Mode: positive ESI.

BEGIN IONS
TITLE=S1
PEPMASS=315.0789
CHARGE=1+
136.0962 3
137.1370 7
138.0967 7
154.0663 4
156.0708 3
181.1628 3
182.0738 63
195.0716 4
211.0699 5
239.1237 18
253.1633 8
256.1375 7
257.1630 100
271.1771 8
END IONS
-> Tentative composition C10H16N2NaO8+. This scan alone may not settle the call. Some main peaks are unassigned, so the spectrum may be mixed. Observed at 3.5 min.

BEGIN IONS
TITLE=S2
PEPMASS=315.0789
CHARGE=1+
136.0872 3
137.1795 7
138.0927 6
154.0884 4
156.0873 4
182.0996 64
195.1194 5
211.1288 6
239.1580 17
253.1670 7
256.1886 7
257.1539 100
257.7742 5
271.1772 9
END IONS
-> Ion formula C10H16N2NaO8+; adduct and structure open. This scan alone may not settle the call. Some main peaks are unassigned, so the spectrum may be mixed. Observed at 3.6 min.

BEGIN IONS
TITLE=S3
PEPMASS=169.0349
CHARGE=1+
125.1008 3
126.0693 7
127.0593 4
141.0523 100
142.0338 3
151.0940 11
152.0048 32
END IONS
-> Tentative composition C5H5N4O3+. This scan alone may not settle the call. Some main peaks are unassigned, so the spectrum may be mixed. Observed at 3.6 min.

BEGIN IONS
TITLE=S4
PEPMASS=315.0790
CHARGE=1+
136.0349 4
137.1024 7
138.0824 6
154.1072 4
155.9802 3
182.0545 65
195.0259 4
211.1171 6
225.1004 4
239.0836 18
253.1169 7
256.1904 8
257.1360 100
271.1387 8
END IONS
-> Tentative composition C10H16N2NaO8+. This scan alone may not settle the call. Some main peaks are unassigned, so the spectrum may be mixed. Observed at 3.6 min.

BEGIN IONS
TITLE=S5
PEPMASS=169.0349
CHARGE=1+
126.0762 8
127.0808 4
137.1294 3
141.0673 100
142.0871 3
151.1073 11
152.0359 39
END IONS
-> Ion formula C5H5N4O3+; adduct and structure open. This scan alone may not settle the call. Some main peaks are unassigned, so the spectrum may be mixed. Observed at 3.6 min.

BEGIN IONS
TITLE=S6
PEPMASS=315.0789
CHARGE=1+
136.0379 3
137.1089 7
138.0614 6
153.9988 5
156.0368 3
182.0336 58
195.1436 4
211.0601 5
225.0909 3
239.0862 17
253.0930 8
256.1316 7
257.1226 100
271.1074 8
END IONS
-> Tentative composition C10H16N2NaO8+. This scan alone may not settle the call. Some main peaks are unassigned, so the spectrum may be mixed. Observed at 3.6 min.

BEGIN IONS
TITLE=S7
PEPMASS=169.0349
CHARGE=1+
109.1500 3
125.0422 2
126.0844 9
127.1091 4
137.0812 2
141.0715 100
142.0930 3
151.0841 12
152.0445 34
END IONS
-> Tentative composition C5H5N4O3+. This scan alone may not settle the call. Some main peaks are unassigned, so the spectrum may be mixed. Observed at 3.6 min.

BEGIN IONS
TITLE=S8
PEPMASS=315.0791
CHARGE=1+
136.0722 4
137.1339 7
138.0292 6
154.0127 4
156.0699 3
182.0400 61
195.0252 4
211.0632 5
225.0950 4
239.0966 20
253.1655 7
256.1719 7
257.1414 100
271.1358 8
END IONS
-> Tentative composition C10H16N2NaO8+. This scan alone may not settle the call. Some main peaks are unassigned, so the spectrum may be mixed. Observed at 3.6 min.

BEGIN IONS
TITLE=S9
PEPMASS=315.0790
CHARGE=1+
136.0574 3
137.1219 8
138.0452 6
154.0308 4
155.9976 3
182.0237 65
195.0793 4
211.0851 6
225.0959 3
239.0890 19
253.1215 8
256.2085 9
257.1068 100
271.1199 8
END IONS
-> Tentative composition C10H16N2NaO8+. This scan alone may not settle the call. Some main peaks are unassigned, so the spectrum may be mixed. Observed at 3.6 min.

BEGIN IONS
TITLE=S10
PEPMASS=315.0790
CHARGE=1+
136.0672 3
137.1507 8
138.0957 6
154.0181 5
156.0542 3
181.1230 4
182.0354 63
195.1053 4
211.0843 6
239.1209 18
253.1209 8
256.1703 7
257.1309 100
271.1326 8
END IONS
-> Ion formula C10H16N2NaO8+; adduct and structure open. This scan alone may not settle the call. Some main peaks are unassigned, so the spectrum may be mixed. Observed at 3.6 min.

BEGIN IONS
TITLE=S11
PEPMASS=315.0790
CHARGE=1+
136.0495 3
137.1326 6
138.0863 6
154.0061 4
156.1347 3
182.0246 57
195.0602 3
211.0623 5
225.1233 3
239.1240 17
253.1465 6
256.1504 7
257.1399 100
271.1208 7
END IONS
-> Tentative composition C10H16N2NaO8+. This scan alone may not settle the call. Some main peaks are unassigned, so the spectrum may be mixed. Observed at 3.7 min.

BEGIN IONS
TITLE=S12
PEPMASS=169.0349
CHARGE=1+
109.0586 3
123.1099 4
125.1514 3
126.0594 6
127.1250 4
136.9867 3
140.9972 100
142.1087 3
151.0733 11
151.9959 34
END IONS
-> Tentative composition C5H5N4O3+. This scan alone may not settle the call. Some main peaks are unassigned, so the spectrum may be mixed. Observed at 3.7 min.

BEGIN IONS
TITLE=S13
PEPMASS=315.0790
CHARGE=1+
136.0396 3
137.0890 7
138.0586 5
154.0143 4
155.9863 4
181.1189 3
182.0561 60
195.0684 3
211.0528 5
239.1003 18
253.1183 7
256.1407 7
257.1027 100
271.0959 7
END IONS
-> Tentative composition C10H16N2NaO8+. This scan alone may not settle the call. Some main peaks are unassigned, so the spectrum may be mixed. Observed at 3.7 min.

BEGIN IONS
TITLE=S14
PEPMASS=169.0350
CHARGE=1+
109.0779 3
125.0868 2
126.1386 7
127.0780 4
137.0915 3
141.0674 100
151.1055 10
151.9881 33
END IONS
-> Tentative composition C5H5N4O3+. This scan alone may not settle the call. Some main peaks are unassigned, so the spectrum may be mixed. Observed at 3.7 min.

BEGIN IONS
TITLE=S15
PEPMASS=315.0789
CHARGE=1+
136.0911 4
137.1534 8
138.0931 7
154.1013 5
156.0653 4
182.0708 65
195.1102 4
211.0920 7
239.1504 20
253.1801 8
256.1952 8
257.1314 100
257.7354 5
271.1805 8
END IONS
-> Tentative composition C10H16N2NaO8+. This scan alone may not settle the call. Some main peaks are unassigned, so the spectrum may be mixed. Observed at 3.7 min.

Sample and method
Source: Homo sapiens
Acquired on: LTQ Orbitrap Velos (Thermo Scientific)
Study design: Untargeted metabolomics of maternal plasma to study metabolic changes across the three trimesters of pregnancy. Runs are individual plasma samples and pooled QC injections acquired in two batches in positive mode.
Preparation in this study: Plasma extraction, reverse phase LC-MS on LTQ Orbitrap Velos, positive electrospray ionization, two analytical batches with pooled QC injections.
Sample: material: maternal plasma
Title: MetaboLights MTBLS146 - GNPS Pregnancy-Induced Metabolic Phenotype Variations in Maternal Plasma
Keywords: Homo sapiens
